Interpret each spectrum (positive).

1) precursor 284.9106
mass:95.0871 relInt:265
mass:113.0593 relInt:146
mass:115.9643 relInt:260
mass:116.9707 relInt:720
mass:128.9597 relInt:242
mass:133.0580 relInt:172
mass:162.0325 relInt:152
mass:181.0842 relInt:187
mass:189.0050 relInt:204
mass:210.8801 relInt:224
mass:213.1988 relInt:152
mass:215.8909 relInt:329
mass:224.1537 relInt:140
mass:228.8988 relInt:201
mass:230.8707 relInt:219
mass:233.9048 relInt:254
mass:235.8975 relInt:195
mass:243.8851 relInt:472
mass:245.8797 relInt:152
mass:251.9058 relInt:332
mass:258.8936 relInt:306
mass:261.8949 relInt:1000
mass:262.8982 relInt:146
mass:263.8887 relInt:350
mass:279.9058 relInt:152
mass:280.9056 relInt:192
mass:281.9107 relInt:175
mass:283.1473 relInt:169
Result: Likely inorganic or metal-containing ion. (p = 0.65). It comes off at 538 s.

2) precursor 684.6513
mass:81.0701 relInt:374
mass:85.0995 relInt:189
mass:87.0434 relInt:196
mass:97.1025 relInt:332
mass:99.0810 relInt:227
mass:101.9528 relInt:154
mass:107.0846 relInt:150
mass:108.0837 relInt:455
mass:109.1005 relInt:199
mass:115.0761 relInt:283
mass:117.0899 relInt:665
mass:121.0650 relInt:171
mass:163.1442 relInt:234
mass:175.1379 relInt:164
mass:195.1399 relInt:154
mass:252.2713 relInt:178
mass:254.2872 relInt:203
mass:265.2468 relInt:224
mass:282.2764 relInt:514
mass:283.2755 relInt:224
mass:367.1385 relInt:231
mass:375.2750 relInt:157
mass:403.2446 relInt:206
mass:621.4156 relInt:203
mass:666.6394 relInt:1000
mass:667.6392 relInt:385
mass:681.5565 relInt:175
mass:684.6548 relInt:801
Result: Precursor loses H2O to 666.6394. Fragments with one fitting formula: 121.0650 C8H9O+, 109.1005 C8H13+, 107.0846 C8H11+, 87.0434 C4H7O2+, 81.0701 C6H9+. No confident formula. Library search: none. It comes off at 534 s.

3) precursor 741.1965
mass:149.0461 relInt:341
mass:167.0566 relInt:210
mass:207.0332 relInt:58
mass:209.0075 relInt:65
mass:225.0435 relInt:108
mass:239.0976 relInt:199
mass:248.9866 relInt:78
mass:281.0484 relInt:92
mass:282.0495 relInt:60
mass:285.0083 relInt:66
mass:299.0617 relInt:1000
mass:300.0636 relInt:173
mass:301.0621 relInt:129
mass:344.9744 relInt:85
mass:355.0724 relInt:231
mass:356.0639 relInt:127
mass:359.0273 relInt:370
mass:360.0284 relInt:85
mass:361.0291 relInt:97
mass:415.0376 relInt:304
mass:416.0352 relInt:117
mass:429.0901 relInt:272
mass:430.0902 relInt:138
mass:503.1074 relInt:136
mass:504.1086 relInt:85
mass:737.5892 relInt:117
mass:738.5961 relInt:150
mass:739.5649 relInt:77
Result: Likely siloxane background ion. (p = 0.95). It comes off at 540 s.

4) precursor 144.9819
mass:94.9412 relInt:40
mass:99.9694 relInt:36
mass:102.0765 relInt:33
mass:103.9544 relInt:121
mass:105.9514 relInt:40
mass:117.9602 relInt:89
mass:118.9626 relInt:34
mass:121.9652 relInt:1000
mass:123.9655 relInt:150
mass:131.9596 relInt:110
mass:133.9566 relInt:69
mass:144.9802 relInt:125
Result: Likely inorganic or metal-containing ion. (p = 0.80). It comes off at 543 s.

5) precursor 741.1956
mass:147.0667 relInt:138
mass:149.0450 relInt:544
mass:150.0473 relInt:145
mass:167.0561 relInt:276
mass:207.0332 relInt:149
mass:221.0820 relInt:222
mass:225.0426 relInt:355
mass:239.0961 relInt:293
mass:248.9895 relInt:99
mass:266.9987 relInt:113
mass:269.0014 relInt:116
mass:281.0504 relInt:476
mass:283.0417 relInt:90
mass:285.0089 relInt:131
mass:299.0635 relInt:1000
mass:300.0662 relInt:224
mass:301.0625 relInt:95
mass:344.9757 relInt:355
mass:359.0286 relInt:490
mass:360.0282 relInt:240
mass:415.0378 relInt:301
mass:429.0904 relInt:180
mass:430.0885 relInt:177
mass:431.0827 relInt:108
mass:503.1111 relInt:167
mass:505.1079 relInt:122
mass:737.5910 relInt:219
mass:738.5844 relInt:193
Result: Fragments with one fitting formula: 167.0561 C6H7N4O2+. No confident formula. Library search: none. It comes off at 538 s.

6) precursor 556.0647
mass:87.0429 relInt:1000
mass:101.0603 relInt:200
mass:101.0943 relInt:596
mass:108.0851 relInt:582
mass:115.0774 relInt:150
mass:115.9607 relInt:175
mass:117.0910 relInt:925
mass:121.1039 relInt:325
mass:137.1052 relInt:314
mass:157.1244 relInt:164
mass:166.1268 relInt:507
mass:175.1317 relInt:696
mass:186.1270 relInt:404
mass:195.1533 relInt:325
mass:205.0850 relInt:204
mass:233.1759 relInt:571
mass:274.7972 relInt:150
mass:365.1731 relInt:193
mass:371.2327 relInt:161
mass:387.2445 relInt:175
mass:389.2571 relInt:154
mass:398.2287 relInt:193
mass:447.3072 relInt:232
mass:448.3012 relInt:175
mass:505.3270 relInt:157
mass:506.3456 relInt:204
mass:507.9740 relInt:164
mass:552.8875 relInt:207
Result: Best ion formula, uncertain: C22H18Cl2F6N3O3+. A better scan would help confirm this. Much of the strong signal is not assigned to this ion. It comes off at 538 s.

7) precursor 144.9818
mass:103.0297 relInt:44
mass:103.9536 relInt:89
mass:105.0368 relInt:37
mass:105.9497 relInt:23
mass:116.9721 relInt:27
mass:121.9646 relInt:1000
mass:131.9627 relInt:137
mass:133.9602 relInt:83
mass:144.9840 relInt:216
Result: Likely inorganic or metal-containing ion. (p = 0.80). It comes off at 535 s.

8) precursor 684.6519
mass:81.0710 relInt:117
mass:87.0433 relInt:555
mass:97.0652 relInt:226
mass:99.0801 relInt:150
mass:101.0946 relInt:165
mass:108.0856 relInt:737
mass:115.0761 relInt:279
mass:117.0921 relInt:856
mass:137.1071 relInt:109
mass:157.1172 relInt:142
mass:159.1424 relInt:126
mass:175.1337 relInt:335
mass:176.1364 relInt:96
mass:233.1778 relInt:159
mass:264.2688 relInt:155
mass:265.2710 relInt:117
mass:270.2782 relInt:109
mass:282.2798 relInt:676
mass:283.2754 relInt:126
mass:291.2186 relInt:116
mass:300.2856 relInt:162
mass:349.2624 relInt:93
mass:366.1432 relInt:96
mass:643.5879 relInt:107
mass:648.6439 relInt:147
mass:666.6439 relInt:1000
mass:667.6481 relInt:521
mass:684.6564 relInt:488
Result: Composition C42H86NO5+; not identified further. A better scan would help confirm this. It comes off at 540 s.

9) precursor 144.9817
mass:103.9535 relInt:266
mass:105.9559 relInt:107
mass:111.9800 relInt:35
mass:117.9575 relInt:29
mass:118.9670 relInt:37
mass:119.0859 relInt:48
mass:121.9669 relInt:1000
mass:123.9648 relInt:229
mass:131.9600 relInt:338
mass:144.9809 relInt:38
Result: Likely inorganic or metal-containing ion. (p = 0.80). It comes off at 537 s.

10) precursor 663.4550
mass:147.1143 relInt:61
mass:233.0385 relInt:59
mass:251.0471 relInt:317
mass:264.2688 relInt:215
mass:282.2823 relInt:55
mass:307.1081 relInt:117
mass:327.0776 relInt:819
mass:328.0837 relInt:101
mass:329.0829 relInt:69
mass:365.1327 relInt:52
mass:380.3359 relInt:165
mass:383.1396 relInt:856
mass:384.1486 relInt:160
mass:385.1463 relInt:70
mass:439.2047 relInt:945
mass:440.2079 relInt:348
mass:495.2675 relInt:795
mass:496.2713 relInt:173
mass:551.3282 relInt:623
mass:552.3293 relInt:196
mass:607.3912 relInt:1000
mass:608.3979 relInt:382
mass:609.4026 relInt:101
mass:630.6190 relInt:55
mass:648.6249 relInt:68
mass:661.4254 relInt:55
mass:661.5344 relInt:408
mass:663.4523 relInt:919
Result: [M+H]+ of C42H63O4P, probably Tris(2,4-di-tert-butylphenyl)phosphate, CC(C)(C)c1ccc(OP(=O)(Oc2ccc(C(C)(C)C)cc2C(C)(C)C)Oc2ccc(C(C)(C)C)cc2C(C)(C)C)c(C(C)(C)C)c1. Class: Organic phosphoric acids and derivatives. (p = 0.78). It comes off at 548 s.
Candidates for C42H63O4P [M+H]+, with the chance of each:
Tris(2,4-di-tert-butylphenyl)phosphate, CC(C)(C)c1ccc(OP(=O)(Oc2ccc(C(C)(C)C)cc2C(C)(C)C)Oc2ccc(C(C)(C)C)cc2C(C)(C)C)c(C(C)(C)C)c1 78%
none of these 22%
Fragment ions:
307.1081: C16H20O4P+
327.0776: C18H16O4P+
383.1396: C22H24O4P+
384.1486: C22H25O4P+•
551.3282: C34H48O4P+ (C8H16 lost)
607.3912: C38H56O4P+ (C4H8 lost)
608.3979: C38H57O4P+•
663.4523: precursor

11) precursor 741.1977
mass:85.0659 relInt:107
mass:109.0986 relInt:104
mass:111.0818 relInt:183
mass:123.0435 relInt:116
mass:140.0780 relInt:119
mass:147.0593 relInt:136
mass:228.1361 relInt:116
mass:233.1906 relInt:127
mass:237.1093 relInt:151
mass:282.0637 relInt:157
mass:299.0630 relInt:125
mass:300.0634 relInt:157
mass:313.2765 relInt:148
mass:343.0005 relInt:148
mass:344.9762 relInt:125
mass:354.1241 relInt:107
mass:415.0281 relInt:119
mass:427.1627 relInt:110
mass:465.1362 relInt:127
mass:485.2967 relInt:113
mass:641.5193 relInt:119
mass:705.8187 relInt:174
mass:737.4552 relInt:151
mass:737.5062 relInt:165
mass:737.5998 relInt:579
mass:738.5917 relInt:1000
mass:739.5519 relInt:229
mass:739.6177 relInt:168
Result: Likely siloxane background ion. A better scan would help confirm this. (p = 0.89). It comes off at 542 s.

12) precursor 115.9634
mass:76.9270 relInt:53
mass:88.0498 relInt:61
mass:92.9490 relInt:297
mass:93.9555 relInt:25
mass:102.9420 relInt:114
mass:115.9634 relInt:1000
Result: Likely inorganic or metal-containing ion. (p = 0.65). It comes off at 539 s.

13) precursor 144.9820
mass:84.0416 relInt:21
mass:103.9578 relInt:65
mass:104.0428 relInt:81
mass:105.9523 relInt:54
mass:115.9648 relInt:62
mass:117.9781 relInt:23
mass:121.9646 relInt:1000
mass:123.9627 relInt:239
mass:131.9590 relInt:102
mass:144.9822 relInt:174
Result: Likely inorganic or metal-containing ion. (p = 0.80). It comes off at 536 s.

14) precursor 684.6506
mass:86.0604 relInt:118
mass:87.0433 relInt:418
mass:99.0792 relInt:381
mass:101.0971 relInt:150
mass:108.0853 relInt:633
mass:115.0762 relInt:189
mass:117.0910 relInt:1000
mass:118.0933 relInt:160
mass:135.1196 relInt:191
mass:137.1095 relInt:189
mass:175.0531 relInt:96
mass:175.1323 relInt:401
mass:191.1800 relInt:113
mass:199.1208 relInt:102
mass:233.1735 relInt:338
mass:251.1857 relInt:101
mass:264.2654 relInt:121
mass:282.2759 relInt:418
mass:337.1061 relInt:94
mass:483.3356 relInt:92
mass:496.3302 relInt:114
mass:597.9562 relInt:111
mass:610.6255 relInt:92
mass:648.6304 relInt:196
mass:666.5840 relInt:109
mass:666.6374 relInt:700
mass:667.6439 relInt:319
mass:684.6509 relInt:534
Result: Tentatively the lipid Cer 42:0;O4 (C42H85NO5, [M+H]+). (p = 0.65). It comes off at 540 s.
Fragment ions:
86.0604: C4H8NO+
87.0433: C4H7O2+
99.0792: C6H11O+
117.0910: C6H13O2+
175.1323: C9H19O3+
233.1735: C12H25O4+
666.6374: C42H84NO4+ (H2O lost)
684.6509: precursor

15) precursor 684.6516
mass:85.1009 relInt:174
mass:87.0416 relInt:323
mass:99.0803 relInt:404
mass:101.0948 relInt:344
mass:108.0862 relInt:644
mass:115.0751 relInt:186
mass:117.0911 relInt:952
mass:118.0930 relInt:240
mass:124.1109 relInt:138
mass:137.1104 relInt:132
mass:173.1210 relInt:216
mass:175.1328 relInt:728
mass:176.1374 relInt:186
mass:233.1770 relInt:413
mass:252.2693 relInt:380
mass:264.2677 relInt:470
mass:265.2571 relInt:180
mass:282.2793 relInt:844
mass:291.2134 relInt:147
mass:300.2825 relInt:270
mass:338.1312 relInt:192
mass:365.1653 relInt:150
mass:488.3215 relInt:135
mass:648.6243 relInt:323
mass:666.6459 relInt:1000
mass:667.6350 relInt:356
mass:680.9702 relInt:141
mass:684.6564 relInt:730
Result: Fragments with one fitting formula: 117.0911 C6H13O2+, 115.0751 C6H11O2+, 99.0803 C6H11O+, 85.1009 C6H13+. No confident formula. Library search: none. It comes off at 539 s.

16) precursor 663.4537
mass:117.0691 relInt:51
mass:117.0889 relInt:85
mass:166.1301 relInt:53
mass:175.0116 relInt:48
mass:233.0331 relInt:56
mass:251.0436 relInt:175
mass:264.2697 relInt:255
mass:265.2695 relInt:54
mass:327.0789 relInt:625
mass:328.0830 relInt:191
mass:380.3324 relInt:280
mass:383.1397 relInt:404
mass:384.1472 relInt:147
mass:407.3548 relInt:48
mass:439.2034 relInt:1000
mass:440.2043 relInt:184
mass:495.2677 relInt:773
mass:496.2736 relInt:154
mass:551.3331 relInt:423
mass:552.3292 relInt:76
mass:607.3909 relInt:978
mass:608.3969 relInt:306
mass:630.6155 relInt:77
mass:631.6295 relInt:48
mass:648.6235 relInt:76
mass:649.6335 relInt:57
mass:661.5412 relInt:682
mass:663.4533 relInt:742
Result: Tentatively Tris(2,4-di-tert-butylphenyl)phosphate, CC(C)(C)c1ccc(OP(=O)(Oc2ccc(C(C)(C)C)cc2C(C)(C)C)Oc2ccc(C(C)(C)C)cc2C(C)(C)C)c(C(C)(C)C)c1 or a related isomer (C42H63O4P, [M+H]+). It comes off at 546 s.

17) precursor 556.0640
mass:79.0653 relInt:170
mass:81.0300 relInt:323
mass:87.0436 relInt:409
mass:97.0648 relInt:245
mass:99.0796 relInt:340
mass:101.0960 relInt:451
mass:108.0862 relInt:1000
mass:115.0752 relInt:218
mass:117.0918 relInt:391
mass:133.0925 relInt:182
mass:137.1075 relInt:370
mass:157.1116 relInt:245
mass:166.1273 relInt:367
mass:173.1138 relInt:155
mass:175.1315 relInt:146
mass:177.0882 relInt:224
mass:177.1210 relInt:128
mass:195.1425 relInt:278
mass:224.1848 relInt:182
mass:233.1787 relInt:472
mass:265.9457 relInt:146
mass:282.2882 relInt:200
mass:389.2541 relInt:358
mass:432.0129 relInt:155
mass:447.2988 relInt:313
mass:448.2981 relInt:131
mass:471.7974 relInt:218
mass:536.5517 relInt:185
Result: Best ion formula, uncertain: C22H18Cl2F6N3O3+. A better scan would help confirm this. It comes off at 535 s.

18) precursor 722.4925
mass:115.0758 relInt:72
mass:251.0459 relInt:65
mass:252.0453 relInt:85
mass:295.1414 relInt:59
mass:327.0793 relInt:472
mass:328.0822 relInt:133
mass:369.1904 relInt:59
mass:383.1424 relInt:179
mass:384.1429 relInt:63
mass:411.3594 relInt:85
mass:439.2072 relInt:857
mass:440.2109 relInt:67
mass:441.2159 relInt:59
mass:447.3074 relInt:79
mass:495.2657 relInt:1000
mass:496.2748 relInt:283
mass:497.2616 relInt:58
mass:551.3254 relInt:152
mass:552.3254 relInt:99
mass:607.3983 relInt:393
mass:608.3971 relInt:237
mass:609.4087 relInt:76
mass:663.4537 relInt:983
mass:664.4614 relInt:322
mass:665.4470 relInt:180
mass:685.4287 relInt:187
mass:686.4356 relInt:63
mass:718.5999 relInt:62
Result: Best ion formula, uncertain: C44H69NO5P+. (p = 0.58). It comes off at 546 s.
Fragment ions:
115.0758: C6H11O2+
251.0459: C12H12O4P+
411.3594: C29H47O+
441.2159: C26H34O4P+
495.2657: C30H40O4P+
551.3254: C34H48O4P+ (C10H21NO lost)
608.3971: C38H57O4P+•
663.4537: C42H64O4P+ (C2H5NO lost)
664.4614: C42H65O4P+•

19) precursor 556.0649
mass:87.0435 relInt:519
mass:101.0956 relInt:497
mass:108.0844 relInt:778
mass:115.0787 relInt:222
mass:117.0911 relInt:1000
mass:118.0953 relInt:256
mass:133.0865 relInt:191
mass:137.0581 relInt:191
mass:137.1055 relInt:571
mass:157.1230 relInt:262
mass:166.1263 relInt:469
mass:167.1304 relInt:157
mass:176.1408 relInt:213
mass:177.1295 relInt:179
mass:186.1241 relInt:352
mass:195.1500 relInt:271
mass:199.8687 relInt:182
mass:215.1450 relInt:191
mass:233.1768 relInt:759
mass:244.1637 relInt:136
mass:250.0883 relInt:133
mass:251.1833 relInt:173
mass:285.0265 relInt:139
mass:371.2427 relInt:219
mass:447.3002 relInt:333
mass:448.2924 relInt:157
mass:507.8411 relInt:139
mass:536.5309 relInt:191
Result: Best ion formula, uncertain: C22H18Cl2F6N3O3+. A better scan would help confirm this. It comes off at 537 s.

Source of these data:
Organism: Homo sapiens
Mass spectrometer: maXis
Recent antibiotic use: <1 week
Extract: ethanol extraction
Material: stool
Data set: CMI - UVA Fecal Metabolomics 10.11.2018
Keywords: CMI, GNPS, Fecal, Metabolomics
MassIVE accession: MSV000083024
